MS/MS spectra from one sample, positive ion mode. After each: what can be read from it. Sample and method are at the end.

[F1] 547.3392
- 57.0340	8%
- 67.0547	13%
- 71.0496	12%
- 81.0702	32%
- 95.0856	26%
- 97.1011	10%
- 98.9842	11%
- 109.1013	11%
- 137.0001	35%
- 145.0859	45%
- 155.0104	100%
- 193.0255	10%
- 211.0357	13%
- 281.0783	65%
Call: Likely formula C28H51O8P ([M+H]+, ion C28H52O8P+). Likely class: Glycerophospholipids. Estimated probability 0.85. It comes off at 7.9 min.
Peak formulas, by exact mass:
- 57.0340: C3H5O+
- 67.0547: C5H7+
- 71.0496: C4H7O+
- 81.0702: C6H9+
- 95.0856: C7H11+
- 97.1011: C7H13+
- 98.9842: H4O4P+
- 109.1013: C8H13+
- 137.0001: C3H6O4P+
- 145.0859: C7H13O3+
- 155.0104: C3H8O5P+
- 193.0255: C6H10O5P+
- 211.0357: C6H12O6P+
- 281.0783: C10H18O7P+

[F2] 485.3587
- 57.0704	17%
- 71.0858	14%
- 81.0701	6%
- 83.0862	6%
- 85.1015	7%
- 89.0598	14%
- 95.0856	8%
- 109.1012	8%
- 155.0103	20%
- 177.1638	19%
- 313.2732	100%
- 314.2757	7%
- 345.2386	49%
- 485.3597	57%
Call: Fragments with one fitting formula: 109.1012 C8H13+, 95.0856 C7H11+, 89.0598 C4H9O2+, 85.1015 C6H13+, 83.0862 C6H11+, 81.0701 C6H9+, 71.0858 C5H11+, 57.0704 C4H9+. Candidate ion formulas, none certain: C26H49N2O6+ (87% of fragment height). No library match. It comes off at 6.9 min.

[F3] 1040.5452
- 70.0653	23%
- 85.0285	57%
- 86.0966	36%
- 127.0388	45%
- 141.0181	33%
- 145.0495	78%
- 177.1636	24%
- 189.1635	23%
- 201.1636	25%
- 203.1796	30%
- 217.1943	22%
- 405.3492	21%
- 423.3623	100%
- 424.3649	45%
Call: Fragments with one fitting formula: 86.0966 C5H12N+, 85.0285 C4H5O2+, 70.0653 C4H8N+. Often a marker: 86.0966 (leucine or isoleucine immonium), 70.0653 (proline immonium); isomers are possible. Formula: undetermined. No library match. It comes off at 5.4 min.

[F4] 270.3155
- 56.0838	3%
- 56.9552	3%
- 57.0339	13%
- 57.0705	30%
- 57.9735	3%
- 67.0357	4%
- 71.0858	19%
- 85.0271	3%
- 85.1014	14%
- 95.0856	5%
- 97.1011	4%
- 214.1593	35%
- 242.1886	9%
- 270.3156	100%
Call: Ion formula C18H40N+; adduct and structure open. Estimated probability 0.96. It comes off at 7.1 min.
Peak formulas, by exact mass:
- 57.0705: C4H9+
- 71.0858: C5H11+
- 85.1014: C6H13+
- 97.1011: C7H13+
- 270.3156: precursor

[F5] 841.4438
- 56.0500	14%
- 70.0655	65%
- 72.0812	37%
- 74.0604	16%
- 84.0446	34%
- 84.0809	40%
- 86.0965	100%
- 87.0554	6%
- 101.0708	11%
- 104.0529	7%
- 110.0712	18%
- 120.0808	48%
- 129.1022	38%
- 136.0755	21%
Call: Fragments with one fitting formula: 120.0808 C8H10N+, 110.0712 C5H8N3+, 101.0708 C4H9N2O+, 87.0554 C3H7N2O+, 86.0965 C5H12N+, 84.0809 C5H10N+, 84.0446 C4H6NO+, 74.0604 C3H8NO+, 72.0812 C4H10N+, 70.0655 C4H8N+, 56.0500 C3H6N+. Often a marker: 120.0808 (phenylalanine immonium), 110.0712 (histidine immonium), 86.0965 (leucine or isoleucine immonium); isomers are possible. Formula: undetermined. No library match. It comes off at 5.1 min.

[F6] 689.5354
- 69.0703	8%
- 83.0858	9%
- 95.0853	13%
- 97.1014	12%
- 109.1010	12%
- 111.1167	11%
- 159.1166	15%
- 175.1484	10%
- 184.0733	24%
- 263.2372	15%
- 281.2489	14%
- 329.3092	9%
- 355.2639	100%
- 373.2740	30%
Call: Candidate ion formulas, none certain: C42H73O7+ (89% of fragment height). The first would be C42H72O7 as [M+H]+. Assuming C42H73O7+: peaks explained: 373.2740 C24H37O3+, 355.2639 C24H35O2+, 281.2489 C18H33O2+, 263.2372 C18H31O+, 175.1484 C13H19+, 159.1166 C12H15+, 111.1167 C8H15+, 109.1010 C8H13+, 97.1014 C7H13+, 95.0853 C7H11+, 83.0858 C6H11+, 69.0703 C5H9+. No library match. It comes off at 8.6 min.

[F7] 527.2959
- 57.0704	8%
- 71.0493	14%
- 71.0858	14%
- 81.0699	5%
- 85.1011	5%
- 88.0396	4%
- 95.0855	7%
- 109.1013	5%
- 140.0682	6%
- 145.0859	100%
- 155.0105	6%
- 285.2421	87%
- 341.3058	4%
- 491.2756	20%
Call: Likely formula C24H47O10P ([M+H]+, ion C24H48O10P+). Likely class: Glycerophospholipids. Estimated probability 0.99. It comes off at 6.6 min.
Peak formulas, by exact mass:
- 57.0704: C4H9+
- 71.0493: C4H7O+
- 71.0858: C5H11+
- 81.0699: C6H9+
- 85.1011: C6H13+
- 95.0855: C7H11+
- 109.1013: C8H13+
- 145.0859: C7H13O3+
- 155.0105: C3H8O5P+
- 285.2421: C17H33O3+
- 341.3058: C21H41O3+
- 491.2756: C24H44O8P+ (2 H2O lost)

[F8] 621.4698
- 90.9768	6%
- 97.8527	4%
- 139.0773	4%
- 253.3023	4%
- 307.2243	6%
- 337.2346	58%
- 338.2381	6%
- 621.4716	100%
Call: Ion formula probably C35H66NaO7+. It comes off at 7.9 min.
Peak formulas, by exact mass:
- 307.2243: C17H32NaO3+
- 337.2346: C18H34NaO4+
- 621.4716: precursor

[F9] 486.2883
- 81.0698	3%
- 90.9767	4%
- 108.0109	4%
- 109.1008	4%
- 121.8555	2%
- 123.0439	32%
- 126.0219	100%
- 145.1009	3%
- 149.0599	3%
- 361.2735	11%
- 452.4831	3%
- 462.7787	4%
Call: Likely formula C25H43NO6S ([M+H]+, ion C25H44NO6S+). Estimated probability 0.86. It comes off at 5.7 min.
Peak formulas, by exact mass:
- 123.0439: C7H7O2+
- 126.0219: C2H8NO3S+
- 361.2735: C23H37O3+
Possible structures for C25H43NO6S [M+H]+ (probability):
- O=C(CCCCCCCCCCCCCCCCc1ccc(O)c(O)c1)NCCS(=O)(=O)O (in silico): 8%
- O=C(CCCCCCCCCCCCCCCCc1cc(O)cc(O)c1)NCCS(=O)(=O)O (in silico): 4%
- not listed: 88%

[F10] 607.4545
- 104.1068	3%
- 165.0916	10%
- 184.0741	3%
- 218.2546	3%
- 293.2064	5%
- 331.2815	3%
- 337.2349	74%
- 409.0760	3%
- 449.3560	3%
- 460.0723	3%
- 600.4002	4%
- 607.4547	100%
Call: Ion formula probably C34H64NaO7+. It comes off at 7.1 min.
Peak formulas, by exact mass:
- 165.0916: C10H13O2+
- 337.2349: C18H34NaO4+
- 607.4547: precursor

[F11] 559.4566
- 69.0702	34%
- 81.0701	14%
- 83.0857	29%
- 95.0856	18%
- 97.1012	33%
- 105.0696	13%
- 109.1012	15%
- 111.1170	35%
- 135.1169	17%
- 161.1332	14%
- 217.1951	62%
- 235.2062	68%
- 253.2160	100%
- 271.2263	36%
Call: Candidate ion formulas, none certain: C32H63O7+ (97% of fragment height). The first would be C32H62O7 as [M+H]+. Assuming C32H63O7+: peaks explained: 271.2263 C16H31O3+, 253.2160 C16H29O2+, 235.2062 C16H27O+, 217.1951 C16H25+, 161.1332 C12H17+, 135.1169 C10H15+, 111.1170 C8H15+, 109.1012 C8H13+, 105.0696 C8H9+, 97.1012 C7H13+, 95.0856 C7H11+, 83.0857 C6H11+, 81.0701 C6H9+, 69.0702 C5H9+. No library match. It comes off at 6.4 min.

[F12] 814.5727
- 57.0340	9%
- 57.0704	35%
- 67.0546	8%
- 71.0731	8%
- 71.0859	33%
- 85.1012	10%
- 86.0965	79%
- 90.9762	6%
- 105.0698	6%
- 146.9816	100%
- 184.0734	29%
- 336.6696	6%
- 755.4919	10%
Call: Tentatively the lipid PC O-38:6 (C46H82NO7P, [M+Na]+). Estimated probability 0.70. It comes off at 7.9 min.
Peak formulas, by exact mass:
- 57.0340: C3H5O+
- 57.0704: C4H9+
- 67.0546: C5H7+
- 71.0859: C5H11+
- 85.1012: C6H13+
- 86.0965: C5H12N+
- 105.0698: C8H9+
- 146.9816: C2H5NaO4P+

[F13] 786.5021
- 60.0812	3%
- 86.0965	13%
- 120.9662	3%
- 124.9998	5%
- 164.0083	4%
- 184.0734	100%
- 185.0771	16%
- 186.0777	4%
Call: Ion formula probably C43H74NNaO8P+. This ion alone may not settle the call. Estimated probability 0.87. It comes off at 8.7 min.
Peak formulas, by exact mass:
- 86.0965: C5H12N+
- 164.0083: C2H8NNaO4P+

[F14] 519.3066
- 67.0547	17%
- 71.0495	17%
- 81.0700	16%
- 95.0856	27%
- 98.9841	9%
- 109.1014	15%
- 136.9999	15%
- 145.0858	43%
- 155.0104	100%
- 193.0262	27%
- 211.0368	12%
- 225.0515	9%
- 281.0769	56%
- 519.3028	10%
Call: Ion formula probably C26H48O8P+. This ion alone may not settle the call. Estimated probability 0.73. It comes off at 7.1 min.
Peak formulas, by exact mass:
- 67.0547: C5H7+
- 71.0495: C4H7O+
- 81.0700: C6H9+
- 95.0856: C7H11+
- 98.9841: H4O4P+
- 109.1014: C8H13+
- 136.9999: C3H6O4P+
- 145.0858: C7H13O3+
- 155.0104: C3H8O5P+
- 193.0262: C6H10O5P+
- 211.0368: C6H12O6P+
- 225.0515: C7H14O6P+
- 519.3028: precursor

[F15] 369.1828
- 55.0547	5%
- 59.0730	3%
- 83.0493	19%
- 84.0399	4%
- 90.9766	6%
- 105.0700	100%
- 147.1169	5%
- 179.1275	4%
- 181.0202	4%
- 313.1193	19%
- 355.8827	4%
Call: Neutral losses: C4H8 to 313.1193. Candidate ion formulas, none certain: C19H30O5P+ (77% of fragment height). The first would be C19H29O5P as [M+H]+. Assuming C19H30O5P+: peaks explained: 313.1193 C15H22O5P+, 147.1169 C11H15+, 105.0700 C8H9+, 83.0493 C5H7O+, 55.0547 C4H7+. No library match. It comes off at 6.0 min.

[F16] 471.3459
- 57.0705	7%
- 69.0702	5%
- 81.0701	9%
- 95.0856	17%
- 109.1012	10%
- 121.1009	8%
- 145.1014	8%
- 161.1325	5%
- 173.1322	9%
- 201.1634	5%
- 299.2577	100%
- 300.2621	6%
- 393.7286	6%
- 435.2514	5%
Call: Candidate ion formulas, none certain: C30H47O4+ (81% of fragment height). Assuming C30H47O4+: peaks explained: 299.2577 C18H35O3+, 201.1634 C15H21+, 173.1322 C13H17+, 161.1325 C12H17+, 145.1014 C11H13+, 121.1009 C9H13+, 109.1012 C8H13+, 95.0856 C7H11+, 81.0701 C6H9+, 69.0702 C5H9+, 57.0705 C4H9+. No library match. It comes off at 6.5 min.

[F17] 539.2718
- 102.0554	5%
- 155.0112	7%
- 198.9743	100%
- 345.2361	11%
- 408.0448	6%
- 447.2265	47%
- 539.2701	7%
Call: Candidate ion formulas, none certain: C28H40N2NaO7+ (91% of fragment height). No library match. It comes off at 6.9 min.

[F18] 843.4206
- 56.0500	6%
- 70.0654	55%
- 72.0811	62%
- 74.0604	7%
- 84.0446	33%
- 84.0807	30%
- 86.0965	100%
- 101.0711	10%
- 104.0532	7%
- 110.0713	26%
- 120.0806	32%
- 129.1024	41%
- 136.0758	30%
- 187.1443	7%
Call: Fragments with one fitting formula: 129.1024 C6H13N2O+, 120.0806 C8H10N+, 110.0713 C5H8N3+, 101.0711 C4H9N2O+, 86.0965 C5H12N+, 84.0807 C5H10N+, 84.0446 C4H6NO+, 74.0604 C3H8NO+, 72.0811 C4H10N+, 70.0654 C4H8N+, 56.0500 C3H6N+. Often a marker: 120.0806 (phenylalanine immonium), 110.0713 (histidine immonium), 86.0965 (leucine or isoleucine immonium); isomers are possible. Formula: undetermined. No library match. It comes off at 4.0 min.

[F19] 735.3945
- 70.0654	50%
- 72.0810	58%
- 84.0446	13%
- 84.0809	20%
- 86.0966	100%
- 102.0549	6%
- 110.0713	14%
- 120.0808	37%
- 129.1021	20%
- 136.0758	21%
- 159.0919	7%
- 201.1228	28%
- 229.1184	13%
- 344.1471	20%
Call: Likely formula C35H54N6O11 ([M+H]+, ion C35H55N6O11+). A better scan would help confirm this. Estimated probability 0.84. It comes off at 4.0 min.
Peak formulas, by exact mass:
- 70.0654: C4H8N+
- 72.0810: C4H10N+
- 84.0446: C4H6NO+
- 84.0809: C5H10N+
- 86.0966: C5H12N+
- 102.0549: C4H8NO2+
- 110.0713: C5H8N3+
- 120.0808: C8H10N+
- 129.1021: C6H13N2O+
- 136.0758: C8H10NO+
- 159.0919: C10H11N2+
- 201.1228: C9H17N2O3+

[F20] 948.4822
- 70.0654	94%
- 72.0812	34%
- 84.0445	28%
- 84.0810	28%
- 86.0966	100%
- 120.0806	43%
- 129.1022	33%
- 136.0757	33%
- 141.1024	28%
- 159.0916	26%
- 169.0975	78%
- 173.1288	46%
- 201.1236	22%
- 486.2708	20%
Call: Likely formula C47H65N9O12 ([M+H]+, ion C47H66N9O12+). Estimated probability 0.82. It comes off at 4.2 min.
Peak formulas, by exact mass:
- 70.0654: C4H8N+
- 72.0812: C4H10N+
- 84.0445: C4H6NO+
- 84.0810: C5H10N+
- 86.0966: C5H12N+
- 120.0806: C8H10N+
- 129.1022: C6H13N2O+
- 136.0757: C8H10NO+
- 141.1024: C7H13N2O+
- 159.0916: C10H11N2+
- 169.0975: C8H13N2O2+
- 173.1288: C8H17N2O2+
- 201.1236: C9H17N2O3+

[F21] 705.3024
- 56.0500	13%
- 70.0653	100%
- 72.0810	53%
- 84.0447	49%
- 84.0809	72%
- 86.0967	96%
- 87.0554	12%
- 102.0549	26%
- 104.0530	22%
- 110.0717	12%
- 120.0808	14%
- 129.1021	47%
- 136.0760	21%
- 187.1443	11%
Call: Fragments with one fitting formula: 136.0760 C8H10NO+, 120.0808 C8H10N+, 102.0549 C4H8NO2+, 87.0554 C3H7N2O+, 86.0967 C5H12N+, 84.0809 C5H10N+, 84.0447 C4H6NO+, 72.0810 C4H10N+, 70.0653 C4H8N+, 56.0500 C3H6N+. Often a marker: 136.0760 (tyrosine immonium), 86.0967 (leucine or isoleucine immonium), 84.0809 (lysine or pipecolate immonium); isomers are possible. Candidate ion formulas, none certain: C26H49N4O18+ (93% of fragment height). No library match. It comes off at 5.2 min.

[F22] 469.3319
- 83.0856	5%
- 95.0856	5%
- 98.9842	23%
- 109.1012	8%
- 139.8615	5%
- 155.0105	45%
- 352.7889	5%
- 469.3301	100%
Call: Fragments with one fitting formula: 109.1012 C8H13+, 95.0856 C7H11+, 83.0856 C6H11+. Formula: undetermined. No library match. It comes off at 6.6 min.

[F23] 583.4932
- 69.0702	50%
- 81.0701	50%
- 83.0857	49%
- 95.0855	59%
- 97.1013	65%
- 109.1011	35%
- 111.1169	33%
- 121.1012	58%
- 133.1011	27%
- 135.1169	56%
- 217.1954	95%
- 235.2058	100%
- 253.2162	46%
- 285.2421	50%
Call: Candidate ion formulas, none certain: C35H67O6+ (100% of fragment height). The first would be C35H66O6 as [M+H]+. Assuming C35H67O6+: fragment formulas: 285.2421 C17H33O3+, 253.2162 C16H29O2+, 235.2058 C16H27O+, 217.1954 C16H25+, 135.1169 C10H15+, 133.1011 C10H13+, 121.1012 C9H13+, 111.1169 C8H15+, 109.1011 C8H13+, 97.1013 C7H13+, 95.0855 C7H11+, 83.0857 C6H11+, 81.0701 C6H9+, 69.0702 C5H9+. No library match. It comes off at 8.8 min.

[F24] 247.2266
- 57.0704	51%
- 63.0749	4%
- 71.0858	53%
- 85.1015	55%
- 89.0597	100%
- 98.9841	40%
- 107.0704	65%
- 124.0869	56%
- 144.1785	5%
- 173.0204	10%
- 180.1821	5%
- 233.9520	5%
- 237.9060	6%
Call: Tentatively 2-(2-decoxyethoxy)ethanol, CCCCCCCCCCOCCOCCO or a related isomer (C14H30O3, [M+H]+). Likely class: Organooxygen compounds. Estimated probability 0.54. It comes off at 6.3 min.
Peak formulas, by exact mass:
- 57.0704: C4H9+
- 71.0858: C5H11+
- 85.1015: C6H13+
- 107.0704: C4H11O3+
Possible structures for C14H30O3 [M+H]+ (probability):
- 2-(2-decoxyethoxy)ethanol, CCCCCCCCCCOCCOCCO: 54%
- 2-[2-(8-methylnonoxy)ethoxy]ethanol, CC(C)CCCCCCCOCCOCCO: 7%
- 2-[2-(7-methylnonoxy)ethoxy]ethanol, CCC(C)CCCCCCOCCOCCO: 6%
- not listed: 33%

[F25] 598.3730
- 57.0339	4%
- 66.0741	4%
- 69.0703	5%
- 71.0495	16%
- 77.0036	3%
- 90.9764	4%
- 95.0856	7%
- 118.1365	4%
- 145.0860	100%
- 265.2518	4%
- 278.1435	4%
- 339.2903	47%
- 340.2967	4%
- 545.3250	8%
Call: Ion formula probably C28H57NO10P+. It comes off at 7.6 min.
Peak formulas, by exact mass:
- 69.0703: C5H9+
- 71.0495: C4H7O+
- 95.0856: C7H11+
- 145.0860: C7H13O3+
- 265.2518: C18H33O+
- 339.2903: C21H39O3+
- 545.3250: C28H50O8P+ (2 H2O + NH3 lost)

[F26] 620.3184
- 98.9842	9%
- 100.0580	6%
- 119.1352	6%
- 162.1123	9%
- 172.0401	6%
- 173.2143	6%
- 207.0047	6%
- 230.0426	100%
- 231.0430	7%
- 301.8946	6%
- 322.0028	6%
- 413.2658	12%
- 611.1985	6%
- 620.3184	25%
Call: Candidate ion formulas, none certain: C29H51NO11P+ (70% of fragment height); C31H51KNO9+ (70% of fragment height); C34H47NNaO8+ (65% of fragment height). The first would be C29H50NO11P as [M+H]+. Assuming C29H51NO11P+: main product ions: 413.2658 C19H42O7P+, 230.0426 C5H13NO7P+, 207.0047 C6H8O6P+, 172.0401 C10H6NO2+, 162.1123 C7H16NO3+, 98.9842 H4O4P+. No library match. It comes off at 5.5 min.

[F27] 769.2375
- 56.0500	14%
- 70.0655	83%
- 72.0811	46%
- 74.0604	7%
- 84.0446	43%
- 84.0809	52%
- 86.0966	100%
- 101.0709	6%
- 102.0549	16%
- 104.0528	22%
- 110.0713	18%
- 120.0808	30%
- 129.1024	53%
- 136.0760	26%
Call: Fragments with one fitting formula: 136.0760 C8H10NO+, 129.1024 C6H13N2O+, 120.0808 C8H10N+, 102.0549 C4H8NO2+, 101.0709 C4H9N2O+, 86.0966 C5H12N+, 84.0809 C5H10N+, 84.0446 C4H6NO+, 74.0604 C3H8NO+, 72.0811 C4H10N+, 70.0655 C4H8N+, 56.0500 C3H6N+. Often a marker: 136.0760 (tyrosine immonium), 120.0808 (phenylalanine immonium), 86.0966 (leucine or isoleucine immonium); isomers are possible. Formula: undetermined. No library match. It comes off at 4.9 min.

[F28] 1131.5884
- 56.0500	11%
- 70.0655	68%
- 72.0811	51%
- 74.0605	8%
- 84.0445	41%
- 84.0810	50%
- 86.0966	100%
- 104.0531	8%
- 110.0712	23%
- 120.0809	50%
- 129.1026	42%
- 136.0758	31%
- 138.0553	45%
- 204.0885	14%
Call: Fragments with one fitting formula: 138.0553 C7H8NO2+, 136.0758 C8H10NO+, 129.1026 C6H13N2O+, 120.0809 C8H10N+, 110.0712 C5H8N3+, 86.0966 C5H12N+, 84.0810 C5H10N+, 84.0445 C4H6NO+, 74.0605 C3H8NO+, 72.0811 C4H10N+, 70.0655 C4H8N+, 56.0500 C3H6N+. Often a marker: 136.0758 (tyrosine immonium), 120.0809 (phenylalanine immonium), 110.0712 (histidine immonium); isomers are possible. Formula: undetermined. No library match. It comes off at 5.1 min.

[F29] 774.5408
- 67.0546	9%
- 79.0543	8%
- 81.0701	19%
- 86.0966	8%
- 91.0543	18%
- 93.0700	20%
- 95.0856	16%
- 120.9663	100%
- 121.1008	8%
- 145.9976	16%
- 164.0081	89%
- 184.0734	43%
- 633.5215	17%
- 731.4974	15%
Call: Ion formula probably C43H78NNaO7P+. Estimated probability 0.59. It comes off at 8.7 min.
Peak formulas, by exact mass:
- 67.0546: C5H7+
- 79.0543: C6H7+
- 81.0701: C6H9+
- 86.0966: C5H12N+
- 91.0543: C7H7+
- 93.0700: C7H9+
- 95.0856: C7H11+
- 121.1008: C9H13+
- 145.9976: C2H6NNaO3P+
- 164.0081: C2H8NNaO4P+
- 633.5215: C41H70NaO3+
- 731.4974: C41H73NaO7P+ (C2H5N lost)
